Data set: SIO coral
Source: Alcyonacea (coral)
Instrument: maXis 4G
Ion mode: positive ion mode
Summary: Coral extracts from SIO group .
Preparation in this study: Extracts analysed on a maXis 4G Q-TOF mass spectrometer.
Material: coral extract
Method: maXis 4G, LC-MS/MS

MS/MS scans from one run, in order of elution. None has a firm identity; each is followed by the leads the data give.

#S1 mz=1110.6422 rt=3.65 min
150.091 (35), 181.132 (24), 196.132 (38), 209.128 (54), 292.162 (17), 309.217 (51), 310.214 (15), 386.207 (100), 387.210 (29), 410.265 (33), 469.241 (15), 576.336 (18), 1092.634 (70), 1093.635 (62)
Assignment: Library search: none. Formula: undetermined. Losses from the precursor: H2O to 1092.634. By mass alone: 150.091 C9H12NO+.

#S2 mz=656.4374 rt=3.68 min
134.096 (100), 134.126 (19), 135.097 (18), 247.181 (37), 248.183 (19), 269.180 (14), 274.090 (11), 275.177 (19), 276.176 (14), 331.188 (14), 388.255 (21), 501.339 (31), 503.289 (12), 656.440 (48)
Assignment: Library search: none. Formula: undetermined. By mass alone: 134.096 C9H12N+.

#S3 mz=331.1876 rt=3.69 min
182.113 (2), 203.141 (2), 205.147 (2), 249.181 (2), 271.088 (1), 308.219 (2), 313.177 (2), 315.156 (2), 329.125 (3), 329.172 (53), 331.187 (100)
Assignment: The ion is C18H28NaO4+.

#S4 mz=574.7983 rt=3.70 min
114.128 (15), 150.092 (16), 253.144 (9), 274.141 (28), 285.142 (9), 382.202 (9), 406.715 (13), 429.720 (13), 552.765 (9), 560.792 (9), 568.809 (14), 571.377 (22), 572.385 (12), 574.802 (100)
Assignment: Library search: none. Formula: undetermined. By mass alone: 150.092 C9H12NO+, 114.128 C7H16N+.

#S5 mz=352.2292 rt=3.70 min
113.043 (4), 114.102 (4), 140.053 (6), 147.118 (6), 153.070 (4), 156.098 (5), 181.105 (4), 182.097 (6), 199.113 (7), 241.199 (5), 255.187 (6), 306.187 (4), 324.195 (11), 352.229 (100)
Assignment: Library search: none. Formula: undetermined. Losses from the precursor: C2H6O to 306.187.

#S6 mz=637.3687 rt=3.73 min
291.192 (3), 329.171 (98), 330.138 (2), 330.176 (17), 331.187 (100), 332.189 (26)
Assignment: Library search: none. Formula candidates: C33H53N2O10+ (score 0.09, explains 88%).

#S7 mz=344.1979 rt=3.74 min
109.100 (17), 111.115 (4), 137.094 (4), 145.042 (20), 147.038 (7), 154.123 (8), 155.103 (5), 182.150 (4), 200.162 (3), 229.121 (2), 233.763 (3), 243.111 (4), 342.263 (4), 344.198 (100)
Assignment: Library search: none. Formula: undetermined. By mass alone: 109.100 C8H13+.

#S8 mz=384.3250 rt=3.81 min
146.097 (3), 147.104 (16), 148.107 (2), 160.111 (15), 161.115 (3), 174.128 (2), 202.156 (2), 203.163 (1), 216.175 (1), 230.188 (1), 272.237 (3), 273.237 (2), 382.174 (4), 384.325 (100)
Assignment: Best ion formula, uncertain: C26H42NO+. Likely class: Pyridines and derivatives. Confidence 0.86.
Peak assignments: 146.097 = C10H12N+; 147.104 = C10H13N+•; 160.111 = C11H14N+; 174.128 = C12H16N+; 216.175 = C15H22N+; 272.237 = C19H30N+; 384.325 = C26H42NO+ (precursor)
